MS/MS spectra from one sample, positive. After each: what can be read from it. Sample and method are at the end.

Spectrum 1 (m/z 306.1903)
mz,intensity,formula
69.0338,36,C4H5O+
85.0285,72,C4H5O2+
95.0490,48,C6H7O+
97.0283,41,C5H5O2+
99.0441,84,C5H7O2+
103.0390,38,C4H7O3+
109.0648,64,C7H9O+ loss of C7H19NO5
125.0596,38,C7H9O2+ loss of C7H19NO4
125.0961,43,
127.0390,100,C6H7O3+ loss of C8H21NO3
165.0909,40,C10H13O2+ loss of C4H15NO4
183.1010,46,
193.0860,39,C11H13O3+ loss of C3H15NO3
207.1011,39,C12H15O3+ loss of C2H13NO3
225.1122,44,C12H17O4+ loss of C2H11NO2
235.0970,40,
253.1068,95,
271.1162,59,
Annotation?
C14H28NO6+; most likely C14H24O6 as [M+NH4]+. No structure assigned. This scan alone may not settle the call. RT = 0.8 min

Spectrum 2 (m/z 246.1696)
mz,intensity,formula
61.0400,8,
69.0702,9,C5H9+ loss of C7H15NO4
95.0491,9,C6H7O+ loss of C6H17NO3
97.0648,8,C6H9O+ loss of C6H15NO3
99.0441,17,C5H7O2+ loss of C7H17NO2
109.0647,9,C7H9O+ loss of C5H15NO3
115.0754,10,C6H11O2+ loss of C6H13NO2
125.0596,10,C7H9O2+ loss of C5H15NO2
127.0755,9,C7H11O2+ loss of C5H13NO2
151.0752,14,C9H11O2+ loss of C3H13NO2
169.0859,17,C9H13O3+ loss of C3H11NO
187.0965,100,C9H15O4+ loss of C3H9N
188.0999,11,
193.0858,10,
199.0643,12,
211.0963,10,
217.0748,12,
246.1700,40,precursor
Which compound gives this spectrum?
C12H24NO4+; most likely C12H24NO4 as [M]+. No structure assigned. RT = 0.8 min.
Chance of each structure for C12H24NO4 [M]+: 2-(6-carboxyhexanoyloxy)ethyl-trimethylazanium, C[N+](C)(C)CCOC(=O)CCCCCC(=O)O (in silico), p=0.12; other, p=0.88

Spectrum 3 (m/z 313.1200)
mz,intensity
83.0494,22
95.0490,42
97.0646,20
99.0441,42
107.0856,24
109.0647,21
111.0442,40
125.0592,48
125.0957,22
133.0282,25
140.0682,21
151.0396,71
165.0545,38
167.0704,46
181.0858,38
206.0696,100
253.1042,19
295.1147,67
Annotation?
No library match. No formula scored well. By mass alone: 107.0856 C8H11+. RT = 0.8 min

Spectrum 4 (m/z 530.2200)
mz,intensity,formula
74.0967,3,
137.0598,92,C8H9O2+
138.0635,8,
140.0682,71,
167.0703,100,C9H11O3+
168.0741,10,
241.1050,3,
251.1003,4,
255.1220,3,
257.1359,7,
271.1150,6,
279.0826,3,
283.1151,8,
297.1302,10,
299.1101,2,
299.1451,6,
303.1228,9,C17H19O5+
315.1215,4,
Best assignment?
C24H36NO12+; most likely C24H32O12 as [M+NH4]+. No structure assigned. This scan alone may not settle the call. RT = 0.8 min

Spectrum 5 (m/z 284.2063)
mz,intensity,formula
89.0597,81,C4H9O2+ loss of C8H21NO4
90.0631,3,
93.0700,3,
95.0492,4,
99.0439,5,C5H7O2+ loss of C7H23NO4
107.0703,3,
109.0648,3,
133.0859,63,
134.0894,4,
151.0964,5,C6H15O4+ loss of C6H15NO2
169.0494,3,
177.1122,10,
195.1225,4,C8H19O5+ loss of C4H11NO
223.0945,6,
225.1117,3,
239.1488,100,C10H23O6+ loss of C2H7N
240.1522,13,
267.1198,3,
What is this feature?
[M+NH4]+ of C12H26O6; best candidate, uncertain: 3,6,9,12,15-Pentaoxaheptadecan-1-ol, CCOCCOCCOCCOCCOCCO. Likely class: Organooxygen compounds. RT = 0.8 min.
Chance of each structure for C12H26O6 [M+NH4]+: 3,6,9,12,15-Pentaoxaheptadecan-1-ol, CCOCCOCCOCCOCCOCCO, p=0.53; other, p=0.47

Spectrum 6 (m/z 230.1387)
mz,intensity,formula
61.0400,9,
93.0699,8,C7H9+ loss of C4H11NO4
95.0491,7,C6H7O+ loss of C5H13NO3
95.0856,8,C7H11+ loss of C4H9NO4
97.0648,100,C6H9O+ loss of C5H11NO3
99.0440,9,C5H7O2+ loss of C6H13NO2
107.0856,8,C8H11+ loss of C3H9NO4
111.0440,8,C6H7O2+ loss of C5H13NO2
111.0804,14,C7H11O+ loss of C4H9NO3
123.0804,10,
125.0597,13,C7H9O2+ loss of C4H11NO2
129.0546,8,C6H9O3+ loss of C5H11NO
139.0753,24,C8H11O2+ loss of C3H9NO2
151.0754,20,C9H11O2+ loss of C2H9NO2
153.0909,10,
165.0913,7,C10H13O2+ loss of CH7NO2
167.0703,8,C9H11O3+ loss of C2H9NO
169.0860,26,C9H13O3+ loss of C2H7NO
Identity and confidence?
C11H20NO4+; most likely C11H16O4 as [M+NH4]+. No structure assigned. RT = 0.8 min

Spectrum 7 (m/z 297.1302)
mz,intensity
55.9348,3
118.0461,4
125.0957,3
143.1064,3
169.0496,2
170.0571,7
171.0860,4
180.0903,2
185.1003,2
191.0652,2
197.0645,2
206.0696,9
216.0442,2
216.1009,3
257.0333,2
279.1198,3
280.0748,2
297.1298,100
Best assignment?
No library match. No formula scored well. Precursor loses H2O to 279.1198. RT = 0.8 min

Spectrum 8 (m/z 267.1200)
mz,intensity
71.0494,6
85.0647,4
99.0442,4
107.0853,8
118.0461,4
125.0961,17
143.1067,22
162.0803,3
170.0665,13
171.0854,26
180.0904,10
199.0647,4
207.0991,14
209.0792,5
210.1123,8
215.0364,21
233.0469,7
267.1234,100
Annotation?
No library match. No formula scored well. Precursor loses C2H4O2 to 207.0991. By mass alone: 107.0853 C8H11+. RT = 0.8 min

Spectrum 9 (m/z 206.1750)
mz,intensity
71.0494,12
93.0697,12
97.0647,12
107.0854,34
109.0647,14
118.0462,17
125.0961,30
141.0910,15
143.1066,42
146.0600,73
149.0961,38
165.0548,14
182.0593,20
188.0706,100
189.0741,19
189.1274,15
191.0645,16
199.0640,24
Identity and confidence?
C10H24NO3+; most likely C10H20O3 as [M+NH4]+. No structure assigned. Much of the strong signal is not assigned to this ion. RT = 0.8 min

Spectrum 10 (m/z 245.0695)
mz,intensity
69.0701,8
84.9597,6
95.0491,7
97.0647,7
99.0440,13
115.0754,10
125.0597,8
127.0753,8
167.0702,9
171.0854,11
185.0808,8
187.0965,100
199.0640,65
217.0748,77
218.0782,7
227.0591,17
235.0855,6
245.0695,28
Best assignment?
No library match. Formula candidates: C8H13N4O3S+ (79% of fragment height). If right, neutral C8H12N4O3S, [M+H]+. If C8H13N4O3S+: main product ions: 227.0591 C8H11N4O2S+, 217.0748 C7H13N4O2S+, 199.0640 C7H11N4OS+, 115.0754 C6H11O2+, 99.0440 C5H7O2+, 97.0647 C6H9O+, 95.0491 C6H7O+, 69.0701 C5H9+. Precursor loses H2O to 227.0591, CO to 217.0748, CH2O2 to 199.0640. RT = 0.8 min

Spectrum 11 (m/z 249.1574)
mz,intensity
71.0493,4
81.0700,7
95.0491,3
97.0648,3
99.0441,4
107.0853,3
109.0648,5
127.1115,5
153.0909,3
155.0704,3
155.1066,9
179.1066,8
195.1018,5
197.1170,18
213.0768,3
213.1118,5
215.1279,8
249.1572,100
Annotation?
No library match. No formula scored well. By mass alone: 107.0853 C8H11+, 81.0700 C6H9+. RT = 0.9 min

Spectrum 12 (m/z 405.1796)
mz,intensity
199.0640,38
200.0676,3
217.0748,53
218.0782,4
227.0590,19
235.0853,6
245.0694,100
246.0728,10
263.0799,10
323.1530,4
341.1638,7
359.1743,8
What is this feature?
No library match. Formula candidates: C16H29N4O6S+ (94% of fragment height). RT = 0.9 min

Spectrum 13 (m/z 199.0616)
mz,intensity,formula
93.0699,19,C7H9+ loss of C2H2O5
95.0491,100,C6H7O+ loss of C3H4O4
99.0804,32,C6H11O+ loss of C3O4
107.0855,14,
109.0648,32,C7H9O+ loss of C2H2O4
111.0804,22,C7H11O+ loss of C2O4
123.0440,26,C7H7O2+ loss of C2H4O3
127.0753,19,C7H11O2+ loss of C2O3
135.0804,26,
139.0753,20,
140.0468,73,
153.0910,38,
154.0850,12,
155.0702,21,C8H11O3+ loss of CO2
163.0753,15,
171.0855,33,
181.0858,18,
199.0639,16,
Which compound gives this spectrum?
Best ion formula, uncertain: C9H11O5+. This scan alone may not settle the call. RT = 0.9 min.
Chance of each structure for C9H10O5 [M+H]+: Syringic acid, COc1cc(C(=O)O)cc(OC)c1O, p=0.21; 3-Hydroxy-4,5-dimethoxybenzoic acid, COc1cc(C(=O)O)cc(O)c1OC, p=0.10; other, p=0.69

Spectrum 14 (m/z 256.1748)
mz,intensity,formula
89.0597,100,C4H9O2+ loss of C6H17NO4
95.0491,8,C6H7O+ loss of C4H19NO5
97.0648,5,C6H9O+ loss of C4H17NO5
99.0440,8,C5H7O2+ loss of C5H19NO4
109.0648,5,C7H9O+ loss of C3H17NO5
111.0441,5,C6H7O2+ loss of C4H19NO4
111.0803,9,C7H11O+ loss of C3H15NO5
121.0647,11,C8H9O+ loss of C2H17NO5
123.0805,5,
133.0859,57,
134.0891,4,
140.0682,6,
151.0964,5,C6H15O4+ loss of C4H11NO2
177.1123,8,C8H17O4+ loss of C2H9NO2
179.1063,5,
221.1171,5,
239.1487,52,C10H23O6+ loss of NH3
240.1523,7,
Which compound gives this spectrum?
[M+NH4]+ of C10H22O6; best candidate, uncertain: pentaethylene glycol, OCCOCCOCCOCCOCCO. RT = 0.9 min.
Chance of each structure for C10H22O6 [M+NH4]+: pentaethylene glycol, OCCOCCOCCOCCOCCO, p=0.61; other, p=0.39

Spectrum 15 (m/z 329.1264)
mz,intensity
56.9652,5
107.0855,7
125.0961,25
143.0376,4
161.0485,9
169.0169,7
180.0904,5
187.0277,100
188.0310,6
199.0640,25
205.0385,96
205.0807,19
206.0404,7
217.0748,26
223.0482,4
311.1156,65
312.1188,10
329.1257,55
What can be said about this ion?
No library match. No formula scored well. Precursor loses H2O to 311.1156. By mass alone: 107.0855 C8H11+. RT = 0.9 min

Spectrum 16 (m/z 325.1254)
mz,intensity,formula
69.0338,3,C4H5O+
71.0493,3,C4H7O+
83.0491,3,C5H7O+
85.0284,18,C4H5O2+
95.0490,2,C6H7O+
97.0282,6,C5H5O2+
99.0440,5,C5H7O2+
109.0642,3,C7H9O+
109.1012,2,C8H13+
125.0958,3,
127.0389,14,C6H7O3+ loss of C8H15NaO4
143.1064,7,C8H15O2+ loss of C6H7NaO5
145.0497,7,C6H9O4+ loss of C8H13NaO3
192.0389,2,
195.0628,2,C8H12NaO4+ loss of C6H10O3
217.0745,3,
265.1014,9,
325.1253,100,precursor
Identity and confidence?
Best ion formula, uncertain: C14H22NaO7+. This scan alone may not settle the call. RT = 0.9 min

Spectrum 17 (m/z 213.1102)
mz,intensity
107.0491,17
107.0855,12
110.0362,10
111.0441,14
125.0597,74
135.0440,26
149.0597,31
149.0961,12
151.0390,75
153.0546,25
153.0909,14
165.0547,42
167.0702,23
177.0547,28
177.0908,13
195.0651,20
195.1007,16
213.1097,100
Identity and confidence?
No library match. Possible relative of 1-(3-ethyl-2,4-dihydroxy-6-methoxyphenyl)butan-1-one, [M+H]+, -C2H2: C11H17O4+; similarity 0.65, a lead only. Formula candidates: C11H17O4+ (83% of fragment height). If C11H17O4+: fragments: 195.1007 C11H15O3+, 177.0908 C11H13O2+, 167.0702 C9H11O3+, 165.0547 C9H9O3+, 153.0546 C8H9O3+, 151.0390 C8H7O3+, 149.0597 C9H9O2+, 135.0440 C8H7O2+, 125.0597 C7H9O2+, 111.0441 C6H7O2+, 107.0855 C8H11+, 107.0491 C7H7O+. Precursor loses H2O to 195.1007. RT = 0.9 min

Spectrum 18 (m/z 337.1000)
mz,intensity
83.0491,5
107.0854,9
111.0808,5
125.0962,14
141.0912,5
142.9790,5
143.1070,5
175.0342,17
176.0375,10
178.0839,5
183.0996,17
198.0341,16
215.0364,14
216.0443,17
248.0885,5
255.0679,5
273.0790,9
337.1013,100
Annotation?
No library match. No formula scored well. By mass alone: 107.0854 C8H11+. RT = 0.9 min

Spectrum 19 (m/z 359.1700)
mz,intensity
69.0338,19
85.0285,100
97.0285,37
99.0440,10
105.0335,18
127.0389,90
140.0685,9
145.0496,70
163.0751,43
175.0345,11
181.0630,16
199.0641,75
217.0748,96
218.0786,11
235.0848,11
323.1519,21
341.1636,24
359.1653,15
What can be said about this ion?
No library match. Formula candidates: C18H23N4O4+ (94% of fragment height). By mass alone: 85.0285 C4H5O2+. RT = 0.9 min

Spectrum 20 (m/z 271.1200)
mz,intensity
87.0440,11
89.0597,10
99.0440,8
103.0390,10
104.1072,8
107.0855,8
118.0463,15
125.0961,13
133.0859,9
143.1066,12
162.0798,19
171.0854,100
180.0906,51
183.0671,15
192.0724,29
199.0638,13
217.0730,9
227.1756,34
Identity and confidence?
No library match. No formula scored well. By mass alone: 107.0855 C8H11+, 104.1072 C5H14NO+, 103.0390 C4H7O3+, 89.0597 C4H9O2+, 87.0440 C4H7O2+. RT = 0.9 min

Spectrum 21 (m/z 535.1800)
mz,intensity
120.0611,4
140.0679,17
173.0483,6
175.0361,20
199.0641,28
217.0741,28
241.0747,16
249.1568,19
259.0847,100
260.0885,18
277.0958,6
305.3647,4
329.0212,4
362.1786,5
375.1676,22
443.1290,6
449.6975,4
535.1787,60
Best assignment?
[M+H]+ of C25H25F3N4O6; best candidate, uncertain: O=[N+]([O-])c1cn2c(n1)OC(COc1ccc(N3CCC(OCc4ccc(OC(F)(F)F)cc4)CC3)cc1)C2. This scan alone may not settle the call. RT = 0.9 min.
Chance of each structure for C25H25F3N4O6 [M+H]+: O=[N+]([O-])c1cn2c(n1)OC(COc1ccc(N3CCC(OCc4ccc(OC(F)(F)F)cc4)CC3)cc1)C2, p=0.58; other, p=0.42

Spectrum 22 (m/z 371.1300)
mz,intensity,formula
85.0286,49,C4H5O2+
99.0440,10,C5H7O2+
103.0391,55,C4H7O3+
114.0913,18,
127.0391,78,C6H7O3+
140.0684,45,
145.0497,46,C6H9O4+
163.0598,35,C6H11O5+
183.0991,42,C8H16NaO3+ loss of C7H8O6
184.1020,11,
199.0648,9,
213.1106,40,
217.0748,10,
227.0225,9,
228.0259,21,
229.0386,11,
353.1223,10,C15H22NaO8+ loss of H2O
371.1304,100,precursor
Identity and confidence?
Best ion formula, uncertain: C15H24NaO9+. This ion alone may not settle the call. RT = 0.9 min

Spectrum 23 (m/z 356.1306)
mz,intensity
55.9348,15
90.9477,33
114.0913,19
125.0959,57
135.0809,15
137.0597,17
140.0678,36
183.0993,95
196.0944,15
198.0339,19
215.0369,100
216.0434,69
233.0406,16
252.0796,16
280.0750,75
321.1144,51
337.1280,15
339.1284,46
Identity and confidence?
Probably not a sample metabolite as such: iron adduct ion, FeC16H28O5+. This scan alone may not settle the call. RT = 0.9 min

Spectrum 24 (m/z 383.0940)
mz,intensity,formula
69.0338,6,C4H5O+
73.0286,10,C3H5O2+
85.0285,18,C4H5O2+
97.0284,62,C5H5O2+
115.0389,25,C5H7O3+
140.0682,34,
157.0496,100,C7H9O4+
181.0841,7,C8H14NaO3+
183.0995,19,C8H16NaO3+ loss of C7H4O7
185.0419,10,C6H10NaO5+ loss of C9H10O5
217.0714,33,C9H13O6+ loss of C6H7NaO4
221.0427,7,C9H10NaO5+ loss of C6H10O5
223.0267,9,
223.0947,6,
225.1108,9,
241.0383,11,
365.1276,7,
383.0938,44,precursor
What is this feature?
C15H20NaO10+; most likely C15H20O10 as [M+Na]+. No structure assigned. RT = 0.9 min

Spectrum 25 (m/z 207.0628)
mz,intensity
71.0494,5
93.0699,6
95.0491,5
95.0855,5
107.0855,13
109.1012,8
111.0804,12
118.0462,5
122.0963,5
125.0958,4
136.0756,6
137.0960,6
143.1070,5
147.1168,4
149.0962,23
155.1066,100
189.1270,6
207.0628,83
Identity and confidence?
Best ion formula, uncertain: C9H12NaO4+. Much of the strong signal is not assigned to this ion. RT = 0.9 min

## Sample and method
Sample origin: Homo sapiens
Instrument: Q Exactive
Run details: material: oral cavity swab; method: C18 reverse phase, positive ESI, Q Exactive; extract: ethanol-water (9:1); time: day 3
